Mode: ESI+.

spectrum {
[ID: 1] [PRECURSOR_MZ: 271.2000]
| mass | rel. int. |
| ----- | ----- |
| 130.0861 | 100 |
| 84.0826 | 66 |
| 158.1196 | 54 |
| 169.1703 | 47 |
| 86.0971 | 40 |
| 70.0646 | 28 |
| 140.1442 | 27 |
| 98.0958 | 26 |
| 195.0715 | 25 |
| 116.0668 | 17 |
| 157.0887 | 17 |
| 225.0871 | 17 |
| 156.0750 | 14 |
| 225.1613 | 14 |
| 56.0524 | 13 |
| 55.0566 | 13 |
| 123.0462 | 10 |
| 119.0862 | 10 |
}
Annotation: By mass alone: 169.1703 C10H21N2+, 98.0958 C6H12N+, 86.0971 C5H12N+, 70.0646 C4H8N+. Possible markers: 86.0971 (leucine or isoleucine immonium), 70.0646 (proline immonium). RT 853 s.

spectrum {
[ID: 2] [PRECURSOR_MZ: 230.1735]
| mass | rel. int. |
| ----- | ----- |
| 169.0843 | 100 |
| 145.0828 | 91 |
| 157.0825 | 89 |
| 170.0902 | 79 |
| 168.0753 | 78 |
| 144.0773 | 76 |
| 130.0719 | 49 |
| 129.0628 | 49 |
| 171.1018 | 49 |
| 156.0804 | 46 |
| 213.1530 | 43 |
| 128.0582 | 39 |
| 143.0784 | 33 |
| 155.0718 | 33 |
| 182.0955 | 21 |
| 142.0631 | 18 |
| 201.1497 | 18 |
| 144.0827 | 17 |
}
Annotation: Tentative composition C15H21N2+. What was isolated is the M+1 isotope of that ion. RT 855 s.

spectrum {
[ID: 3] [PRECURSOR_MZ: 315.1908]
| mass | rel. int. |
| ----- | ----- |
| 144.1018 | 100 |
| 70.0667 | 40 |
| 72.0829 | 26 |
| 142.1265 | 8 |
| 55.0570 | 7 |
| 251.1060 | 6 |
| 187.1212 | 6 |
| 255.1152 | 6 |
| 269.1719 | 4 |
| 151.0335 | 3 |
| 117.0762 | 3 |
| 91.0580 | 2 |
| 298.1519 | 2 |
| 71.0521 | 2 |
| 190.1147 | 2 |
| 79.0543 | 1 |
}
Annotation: Tentative composition C15H27N2O5+. Likely class: Carboxylic acids and derivatives. Confidence 0.59. RT 856 s.
Fragment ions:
m/z 144.1018 C7H14NO2+

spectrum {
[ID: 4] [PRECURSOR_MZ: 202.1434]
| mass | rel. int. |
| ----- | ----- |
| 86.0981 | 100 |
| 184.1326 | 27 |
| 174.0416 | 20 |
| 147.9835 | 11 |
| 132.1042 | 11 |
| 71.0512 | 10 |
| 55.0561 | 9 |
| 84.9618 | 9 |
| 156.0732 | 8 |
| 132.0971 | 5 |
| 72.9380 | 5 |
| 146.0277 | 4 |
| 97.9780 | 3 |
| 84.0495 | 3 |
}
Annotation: Ion C10H20NO3+, likely [M+H]+ of C10H19NO3; structure open. Much of the strong signal is not assigned to this ion. RT 857 s.

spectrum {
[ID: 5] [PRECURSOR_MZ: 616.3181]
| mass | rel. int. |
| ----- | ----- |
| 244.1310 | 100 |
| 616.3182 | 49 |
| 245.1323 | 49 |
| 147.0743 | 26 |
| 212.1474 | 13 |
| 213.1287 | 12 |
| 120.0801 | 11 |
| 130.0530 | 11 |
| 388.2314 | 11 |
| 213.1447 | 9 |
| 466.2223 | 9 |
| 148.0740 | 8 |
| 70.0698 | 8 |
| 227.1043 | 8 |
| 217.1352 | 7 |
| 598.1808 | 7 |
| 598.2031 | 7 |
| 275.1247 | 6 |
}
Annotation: Ion C30H43N6O8+, likely [M+H]+ of C30H42N6O8; structure open. Likely class: Polypeptides. What was isolated is the M+1 isotope of that ion. Confidence 0.87. RT 851 s.

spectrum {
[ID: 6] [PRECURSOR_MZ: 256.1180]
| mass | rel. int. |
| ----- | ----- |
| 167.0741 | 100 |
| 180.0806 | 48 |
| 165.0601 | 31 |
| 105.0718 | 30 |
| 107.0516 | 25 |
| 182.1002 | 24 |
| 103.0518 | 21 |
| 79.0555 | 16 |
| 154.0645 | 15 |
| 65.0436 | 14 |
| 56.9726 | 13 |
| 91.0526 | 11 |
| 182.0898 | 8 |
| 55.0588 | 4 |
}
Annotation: Tentative composition C12H18NO5+. Much of the strong signal is not assigned to this ion. RT 858 s.

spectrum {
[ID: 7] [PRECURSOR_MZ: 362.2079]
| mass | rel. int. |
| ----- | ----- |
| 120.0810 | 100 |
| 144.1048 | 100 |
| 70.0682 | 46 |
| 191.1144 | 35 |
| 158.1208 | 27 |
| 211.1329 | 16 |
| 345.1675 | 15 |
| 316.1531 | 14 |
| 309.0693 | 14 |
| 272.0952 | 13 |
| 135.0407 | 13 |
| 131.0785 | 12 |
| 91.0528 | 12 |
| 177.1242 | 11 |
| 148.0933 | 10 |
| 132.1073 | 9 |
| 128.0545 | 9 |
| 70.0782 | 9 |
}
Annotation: Ion C19H28N3O4+, likely [M+H]+ of C19H27N3O4; structure open. RT 854 s.

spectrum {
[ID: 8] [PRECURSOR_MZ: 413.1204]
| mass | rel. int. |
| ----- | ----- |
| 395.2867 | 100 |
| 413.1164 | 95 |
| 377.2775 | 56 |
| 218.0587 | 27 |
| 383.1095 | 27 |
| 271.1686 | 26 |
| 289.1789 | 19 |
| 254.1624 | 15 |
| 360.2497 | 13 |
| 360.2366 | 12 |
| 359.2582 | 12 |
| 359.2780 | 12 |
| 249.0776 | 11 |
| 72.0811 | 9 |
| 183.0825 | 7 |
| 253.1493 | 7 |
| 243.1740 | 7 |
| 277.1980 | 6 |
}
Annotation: Neutral losses: CH2O to 383.1095. By mass alone: 72.0811 C4H10N+. RT 852 s.

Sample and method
Source given for the study: vinegar
Instrument: Agilent 5977B,  TripleTOF5600
This injection: material: commercial vinegar
Study: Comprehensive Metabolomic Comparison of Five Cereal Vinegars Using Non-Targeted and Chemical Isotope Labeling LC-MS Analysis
